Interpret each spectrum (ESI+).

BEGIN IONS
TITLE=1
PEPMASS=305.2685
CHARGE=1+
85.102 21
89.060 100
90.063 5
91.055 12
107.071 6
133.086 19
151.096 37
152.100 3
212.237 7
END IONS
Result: [M+H]+ of C17H36O4; a weak lead is 2-[2-(2-undecoxyethoxy)ethoxy]ethanol, CCCCCCCCCCCOCCOCCOCCO or something close to it. (p = 0.60). Retention time: 5.4 min.
Peak formulas, by exact mass: 151.096: C6H15O4+; 107.071: C4H11O3+; 91.055: C7H7+; 85.102: C6H13+
Structure candidates for C17H36O4 [M+H]+, most likely first: 2-[2-(2-undecoxyethoxy)ethoxy]ethanol, CCCCCCCCCCCOCCOCCOCCO 0.60; 2-[2-[2-(8-methyldecoxy)ethoxy]ethoxy]ethanol, CCC(C)CCCCCCCOCCOCCOCCO 0.04; 2-[2-[2-(2-methyldecoxy)ethoxy]ethoxy]ethanol, CCCCCCCCC(C)COCCOCCOCCO 0.03; not listed 0.33

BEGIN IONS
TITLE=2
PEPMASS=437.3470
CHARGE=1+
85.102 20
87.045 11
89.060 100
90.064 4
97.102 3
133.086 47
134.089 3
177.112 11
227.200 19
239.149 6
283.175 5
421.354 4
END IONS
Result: [M+H]+ of C23H48O7; a weak lead is CCCCCCCCCCCOCCOCCOCCOCCOCCOCCO or something close to it. (p = 0.56). Retention time: 5.5 min.
Peak formulas, by exact mass: 283.175: C12H27O7+; 239.149: C10H23O6+; 227.200: C14H27O2+; 89.060: C4H9O2+; 87.045: C4H7O2+; 85.102: C6H13+
Structure candidates for C23H48O7 [M+H]+, most likely first: CCCCCCCCCCCOCCOCCOCCOCCOCCOCCO 0.56; not listed 0.44

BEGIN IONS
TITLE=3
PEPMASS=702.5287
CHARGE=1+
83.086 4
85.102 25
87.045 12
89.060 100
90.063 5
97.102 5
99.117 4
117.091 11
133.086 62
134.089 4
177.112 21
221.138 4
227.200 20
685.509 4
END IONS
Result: Small ions: 89.060 C4H9O2+, 87.045 C4H7O2+, 85.102 C6H13+. Possible markers: 89.060 (polyethylene glycol unit). Retention time: 5.5 min.

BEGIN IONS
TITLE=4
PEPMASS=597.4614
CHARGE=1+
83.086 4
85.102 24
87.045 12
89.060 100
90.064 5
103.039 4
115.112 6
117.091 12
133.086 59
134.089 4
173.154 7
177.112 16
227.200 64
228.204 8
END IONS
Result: Small ions: 89.060 C4H9O2+, 87.045 C4H7O2+, 85.102 C6H13+. Possible markers: 89.060 (polyethylene glycol unit). Retention time: 5.5 min.

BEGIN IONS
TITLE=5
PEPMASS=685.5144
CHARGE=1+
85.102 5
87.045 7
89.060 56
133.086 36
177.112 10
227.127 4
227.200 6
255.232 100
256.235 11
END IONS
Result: Small ions: 89.060 C4H9O2+, 87.045 C4H7O2+. Possible markers: 89.060 (polyethylene glycol unit). Retention time: 5.6 min.

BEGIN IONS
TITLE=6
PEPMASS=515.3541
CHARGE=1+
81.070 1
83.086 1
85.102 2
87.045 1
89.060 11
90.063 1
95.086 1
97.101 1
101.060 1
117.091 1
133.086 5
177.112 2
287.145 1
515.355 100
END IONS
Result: [M+Na]+ of C26H52O8; a weak lead is CCCCCCCCCCCCCC(=O)OCCOCCOCCOCCOCCOCCO or something close to it. Likely class: Fatty Acyls. This ion alone may not settle the call. (p = 0.59). Retention time: 5.7 min.
Peak formulas, by exact mass: 515.355: C26H52NaO8+ precursor; 287.145: C12H24NaO6+; 117.091: C6H13O2+; 101.060: C5H9O2+; 97.101: C7H13+; 95.086: C7H11+; 89.060: C4H9O2+; 87.045: C4H7O2+; 85.102: C6H13+; 83.086: C6H11+; 81.070: C6H9+

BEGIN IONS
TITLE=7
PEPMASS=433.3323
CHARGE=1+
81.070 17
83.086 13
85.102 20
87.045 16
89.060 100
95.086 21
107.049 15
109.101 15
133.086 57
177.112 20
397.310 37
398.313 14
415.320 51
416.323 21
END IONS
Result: Tentative composition C27H45O4+. (p = 0.59). Retention time: 5.7 min.
Peak formulas, by exact mass: 415.320: C27H43O3+; 397.310: C27H41O2+; 109.101: C8H13+; 107.049: C7H7O+; 95.086: C7H11+; 87.045: C4H7O2+; 85.102: C6H13+; 83.086: C6H11+; 81.070: C6H9+

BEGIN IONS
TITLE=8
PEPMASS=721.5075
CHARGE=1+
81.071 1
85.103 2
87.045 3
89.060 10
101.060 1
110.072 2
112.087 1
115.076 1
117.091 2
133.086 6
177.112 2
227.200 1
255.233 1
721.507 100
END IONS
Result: [M+Na]+ of C36H74O12; a weak lead is CCCCCCCCCCCCCCOCCOCCOCCOCCOCCOCCOCCOCCOCCOCCOCCO or something close to it. Likely class: Organooxygen compounds. This ion alone may not settle the call. (p = 0.63). Retention time: 5.8 min.
Peak formulas, by exact mass: 721.507: C36H74NaO12+ precursor; 255.233: C16H31O2+; 227.200: C14H27O2+; 117.091: C6H13O2+; 115.076: C6H11O2+; 101.060: C5H9O2+; 89.060: C4H9O2+; 87.045: C4H7O2+; 81.071: C6H9+

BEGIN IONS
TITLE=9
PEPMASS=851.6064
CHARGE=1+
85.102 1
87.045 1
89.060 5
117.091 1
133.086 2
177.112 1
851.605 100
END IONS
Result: Tentative composition C43H88NaO14+. This ion alone may not settle the call. (p = 0.75). Retention time: 5.8 min.
Peak formulas, by exact mass: 851.605: C43H88NaO14+ precursor; 117.091: C6H13O2+; 89.060: C4H9O2+; 87.045: C4H7O2+; 85.102: C6H13+

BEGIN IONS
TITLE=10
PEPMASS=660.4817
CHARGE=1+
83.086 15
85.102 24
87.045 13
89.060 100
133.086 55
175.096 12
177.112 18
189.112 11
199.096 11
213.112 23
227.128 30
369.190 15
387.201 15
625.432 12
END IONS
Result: Small ions: 89.060 C4H9O2+, 87.045 C4H7O2+, 85.102 C6H13+, 83.086 C6H11+. Possible markers: 89.060 (polyethylene glycol unit). Retention time: 5.9 min.

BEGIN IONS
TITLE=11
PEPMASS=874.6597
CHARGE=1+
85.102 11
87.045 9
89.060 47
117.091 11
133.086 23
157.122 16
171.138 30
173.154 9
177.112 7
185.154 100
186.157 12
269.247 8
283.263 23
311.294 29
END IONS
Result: Small ions: 89.060 C4H9O2+, 87.045 C4H7O2+, 85.102 C6H13+. Possible markers: 89.060 (polyethylene glycol unit). Retention time: 5.9 min.

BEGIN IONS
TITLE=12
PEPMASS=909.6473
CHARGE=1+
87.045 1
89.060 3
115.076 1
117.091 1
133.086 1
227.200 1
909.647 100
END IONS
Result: Small ions: 89.060 C4H9O2+, 87.045 C4H7O2+. Possible markers: 89.060 (polyethylene glycol unit). Retention time: 5.9 min.

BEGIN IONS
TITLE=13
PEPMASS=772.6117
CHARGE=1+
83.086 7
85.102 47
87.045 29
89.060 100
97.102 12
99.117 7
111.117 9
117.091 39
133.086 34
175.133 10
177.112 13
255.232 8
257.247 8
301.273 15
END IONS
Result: [M+NH4]+ of C40H82O12; a weak lead is CCCCCCCCCCCCCCCCCCOCCOCCOCCOCCOCCOCCOCCOCCOCCOCCOCCO or something close to it. (p = 0.52). Retention time: 6.0 min.
Peak formulas, by exact mass: 301.273: C18H37O3+; 257.247: C16H33O2+; 255.232: C16H31O2+; 175.133: C9H19O3+; 117.091: C6H13O2+; 111.117: C8H15+; 99.117: C7H15+; 97.102: C7H13+; 89.060: C4H9O2+; 87.045: C4H7O2+; 85.102: C6H13+; 83.086: C6H11+

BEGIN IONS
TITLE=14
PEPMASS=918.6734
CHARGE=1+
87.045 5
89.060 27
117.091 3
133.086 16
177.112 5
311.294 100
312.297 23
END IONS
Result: [M+NH4]+ of C46H92O16; probably CCCCCCCCCCCCCCCCCC(=O)OCCOCCOCCOCCOCCOCCOCCOCCOCCOCCOCCOCCOCCOCCO or a near isomer. (p = 0.70). Retention time: 6.0 min.
Peak formulas, by exact mass: 311.294: C20H39O2+; 89.060: C4H9O2+; 87.045: C4H7O2+
Structure candidates for C46H92O16 [M+NH4]+, most likely first: CCCCCCCCCCCCCCCCCC(=O)OCCOCCOCCOCCOCCOCCOCCOCCOCCOCCOCCOCCOCCOCCO 0.70; not listed 0.30

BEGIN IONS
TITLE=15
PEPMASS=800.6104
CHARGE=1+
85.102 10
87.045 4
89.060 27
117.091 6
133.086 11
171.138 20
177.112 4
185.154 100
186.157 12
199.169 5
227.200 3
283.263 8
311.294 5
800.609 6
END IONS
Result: [M+NH4]+ of C41H82O13; a weak lead is CCCCCCCCCCOCCOCCOCCOCCOCCOCCOCCOCCOCCOCCOCCOC(=O)CCCCCCCC or something close to it. (p = 0.60). Retention time: 6.0 min.
Peak formulas, by exact mass: 800.609: C41H86NO13+ precursor; 311.294: C20H39O2+; 283.263: C18H35O2+; 199.169: C12H23O2+; 185.154: C11H21O2+; 171.138: C10H19O2+; 117.091: C6H13O2+; 89.060: C4H9O2+; 87.045: C4H7O2+; 85.102: C6H13+
Structure candidates for C41H82O13 [M+NH4]+, most likely first: CCCCCCCCCCOCCOCCOCCOCCOCCOCCOCCOCCOCCOCCOCCOC(=O)CCCCCCCC 0.60; not listed 0.40

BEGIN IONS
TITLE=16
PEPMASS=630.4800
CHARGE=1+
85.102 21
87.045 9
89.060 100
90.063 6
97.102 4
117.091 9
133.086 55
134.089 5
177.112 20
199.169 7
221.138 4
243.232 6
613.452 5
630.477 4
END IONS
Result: [M+NH4]+ of C31H64O11; a weak lead is CCCCCCCCCCCOCCOCCOCCOCCOCCOCCOCCOCCOCCOCCO or something close to it. Likely class: Organooxygen compounds. (p = 0.52). Retention time: 6.1 min.
Peak formulas, by exact mass: 630.477: C31H68NO11+ precursor; 613.452: C31H65O11+; 243.232: C15H31O2+; 221.138: C10H21O5+; 199.169: C12H23O2+; 117.091: C6H13O2+; 97.102: C7H13+; 89.060: C4H9O2+; 87.045: C4H7O2+; 85.102: C6H13+
Structure candidates for C31H64O11 [M+NH4]+, most likely first: CCCCCCCCCCCOCCOCCOCCOCCOCCOCCOCCOCCOCCOCCO 0.35; not listed 0.65

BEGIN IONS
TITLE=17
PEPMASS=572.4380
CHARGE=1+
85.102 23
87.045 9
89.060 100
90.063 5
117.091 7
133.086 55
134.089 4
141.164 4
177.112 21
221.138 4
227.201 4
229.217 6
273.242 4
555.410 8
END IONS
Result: [M+NH4]+ of C28H58O10; a weak lead is CCCCCCCCCCOCCOCCOCCOCCOCCOCCOCCOCCOCCO or something close to it. (p = 0.51). Retention time: 6.1 min.
Peak formulas, by exact mass: 555.410: C28H59O10+; 273.242: C16H33O3+; 229.217: C14H29O2+; 227.201: C14H27O2+; 117.091: C6H13O2+; 89.060: C4H9O2+; 87.045: C4H7O2+; 85.102: C6H13+
Structure candidates for C28H58O10 [M+NH4]+, most likely first: CCCCCCCCCCOCCOCCOCCOCCOCCOCCOCCOCCOCCO 0.51; CC(C)CCCCCCCOCCOCCOCCOCCOCCOCCOCCOCCOCCO 0.04; not listed 0.45

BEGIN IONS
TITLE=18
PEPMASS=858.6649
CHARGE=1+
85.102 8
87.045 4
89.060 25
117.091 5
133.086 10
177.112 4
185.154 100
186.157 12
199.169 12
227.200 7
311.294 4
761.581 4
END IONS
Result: Small ions: 89.060 C4H9O2+, 85.102 C6H13+. Possible markers: 89.060 (polyethylene glycol unit). Retention time: 6.1 min.

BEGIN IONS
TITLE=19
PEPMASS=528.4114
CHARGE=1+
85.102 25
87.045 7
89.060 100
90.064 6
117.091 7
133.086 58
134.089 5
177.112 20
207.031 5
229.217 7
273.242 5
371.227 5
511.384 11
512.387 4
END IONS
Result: [M+NH4]+ of C26H54O9; a weak lead is CCCCCCCCCCOCCOCCOCCOCCOCCOCCOCCOCCO or something close to it. Likely class: Organooxygen compounds. (p = 0.68). Retention time: 6.1 min.
Peak formulas, by exact mass: 511.384: C26H55O9+; 371.227: C16H35O9+; 273.242: C16H33O3+; 229.217: C14H29O2+; 117.091: C6H13O2+; 89.060: C4H9O2+; 87.045: C4H7O2+; 85.102: C6H13+
Structure candidates for C26H54O9 [M+NH4]+, most likely first: CCCCCCCCCCOCCOCCOCCOCCOCCOCCOCCOCCO 0.68; not listed 0.32

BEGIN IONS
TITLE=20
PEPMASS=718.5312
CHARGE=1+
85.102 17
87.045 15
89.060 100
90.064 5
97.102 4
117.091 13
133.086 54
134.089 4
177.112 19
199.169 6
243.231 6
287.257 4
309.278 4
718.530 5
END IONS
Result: [M+NH4]+ of C35H72O13; a weak lead is CCCCCCCCCCCOCCOCCOCCOCCOCCOCCOCCOCCOCCOCCOCCOCCO or something close to it. (p = 0.52). Retention time: 6.1 min.
Peak formulas, by exact mass: 718.530: C35H76NO13+ precursor; 287.257: C17H35O3+; 243.231: C15H31O2+; 199.169: C12H23O2+; 117.091: C6H13O2+; 89.060: C4H9O2+; 87.045: C4H7O2+; 85.102: C6H13+
Structure candidates for C35H72O13 [M+NH4]+, most likely first: CCCCCCCCCCCOCCOCCOCCOCCOCCOCCOCCOCCOCCOCCOCCOCCO 0.29; not listed 0.71

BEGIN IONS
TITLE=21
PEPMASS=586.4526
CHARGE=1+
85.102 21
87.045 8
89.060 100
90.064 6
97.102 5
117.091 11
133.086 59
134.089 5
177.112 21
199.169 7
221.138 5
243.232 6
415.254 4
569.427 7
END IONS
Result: [M+NH4]+ of C29H60O10; a weak lead is CCCCCCCCCCCOCCOCCOCCOCCOCCOCCOCCOCCOCCO or something close to it. Likely class: Organooxygen compounds. (p = 0.60). Retention time: 6.2 min.
Peak formulas, by exact mass: 569.427: C29H61O10+; 415.254: C18H39O10+; 243.232: C15H31O2+; 221.138: C10H21O5+; 199.169: C12H23O2+; 117.091: C6H13O2+; 97.102: C7H13+; 89.060: C4H9O2+; 87.045: C4H7O2+; 85.102: C6H13+
Structure candidates for C29H60O10 [M+NH4]+, most likely first: CCCCCCCCCCCOCCOCCOCCOCCOCCOCCOCCOCCOCCO 0.60; not listed 0.40

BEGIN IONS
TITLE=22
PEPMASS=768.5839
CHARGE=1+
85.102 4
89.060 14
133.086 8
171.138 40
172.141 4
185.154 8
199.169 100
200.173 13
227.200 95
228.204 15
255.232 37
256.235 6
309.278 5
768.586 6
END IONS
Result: Likely formula C40H78O12 ([M+NH4]+, ion C40H82NO12+). (p = 0.81). Retention time: 6.2 min.
Peak formulas, by exact mass: 768.586: C40H82NO12+ precursor; 309.278: C20H37O2+; 255.232: C16H31O2+; 227.200: C14H27O2+; 199.169: C12H23O2+; 185.154: C11H21O2+; 171.138: C10H19O2+; 89.060: C4H9O2+
Structure candidates for C40H78O12 [M+NH4]+, most likely first: CCCCCCCCCCCC(=O)OCCOCCOCCOCCOCCOCCOCCOCCOCCOC(=O)CCCCCCCCC 0.43; CCCCCCCCCCCCCC(=O)OCCOCCOCCOCCOCCOCCOCCOCCOCCOC(=O)CCCCCCC (in silico) 0.03; not listed 0.54

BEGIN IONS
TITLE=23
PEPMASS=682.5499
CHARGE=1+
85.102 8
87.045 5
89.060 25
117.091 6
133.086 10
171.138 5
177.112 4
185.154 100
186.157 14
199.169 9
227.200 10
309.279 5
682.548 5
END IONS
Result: Small ions: 89.060 C4H9O2+, 85.102 C6H13+. Possible markers: 89.060 (polyethylene glycol unit). Retention time: 6.2 min.

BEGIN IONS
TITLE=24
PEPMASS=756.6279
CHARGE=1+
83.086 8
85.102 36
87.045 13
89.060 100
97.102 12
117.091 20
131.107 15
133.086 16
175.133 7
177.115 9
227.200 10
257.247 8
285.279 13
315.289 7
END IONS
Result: Small ions: 97.102 C7H13+, 89.060 C4H9O2+, 87.045 C4H7O2+, 85.102 C6H13+, 83.086 C6H11+. Possible markers: 89.060 (polyethylene glycol unit). Retention time: 6.3 min.

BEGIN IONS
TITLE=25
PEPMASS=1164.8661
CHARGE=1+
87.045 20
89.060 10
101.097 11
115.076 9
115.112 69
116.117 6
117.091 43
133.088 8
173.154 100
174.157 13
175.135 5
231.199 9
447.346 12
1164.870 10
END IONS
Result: Small ions: 115.076 C6H11O2+, 101.097 C6H13O+, 89.060 C4H9O2+, 87.045 C4H7O2+. Retention time: 6.4 min.

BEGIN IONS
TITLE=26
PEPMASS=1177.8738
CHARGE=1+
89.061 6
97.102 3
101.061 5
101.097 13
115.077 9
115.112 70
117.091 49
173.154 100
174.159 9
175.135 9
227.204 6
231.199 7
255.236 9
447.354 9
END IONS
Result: Small ions: 101.097 C6H13O+, 101.061 C5H9O2+. Retention time: 6.6 min.

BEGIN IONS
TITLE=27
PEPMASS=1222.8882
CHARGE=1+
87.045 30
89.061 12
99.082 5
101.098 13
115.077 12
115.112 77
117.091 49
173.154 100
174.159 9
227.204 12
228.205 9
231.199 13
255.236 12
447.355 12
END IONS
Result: Small ions: 99.082 C6H11O+, 87.045 C4H7O2+. Retention time: 6.7 min.

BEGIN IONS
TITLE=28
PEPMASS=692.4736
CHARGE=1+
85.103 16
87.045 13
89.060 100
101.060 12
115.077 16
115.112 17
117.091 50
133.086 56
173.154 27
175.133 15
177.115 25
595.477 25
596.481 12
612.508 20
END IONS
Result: Losses from the precursor: HPO3 to 612.508. Small ions: 101.060 C5H9O2+, 89.060 C4H9O2+. Possible markers: 89.060 (polyethylene glycol unit). Retention time: 6.8 min.

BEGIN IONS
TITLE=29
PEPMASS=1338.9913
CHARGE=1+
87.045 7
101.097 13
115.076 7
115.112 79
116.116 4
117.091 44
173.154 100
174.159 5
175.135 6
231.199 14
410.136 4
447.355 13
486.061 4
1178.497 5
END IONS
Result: Small ions: 115.076 C6H11O2+, 87.045 C4H7O2+. Retention time: 7.0 min.

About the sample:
Source: Homo sapiens
MS platform: Q Exactive
Preparation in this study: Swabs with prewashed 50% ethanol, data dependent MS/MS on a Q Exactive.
Sample metadata: extract: 50% ethanol swab; material: skin or object surface swab
Dataset: MS Group 4 Person 4.1 through 4.4
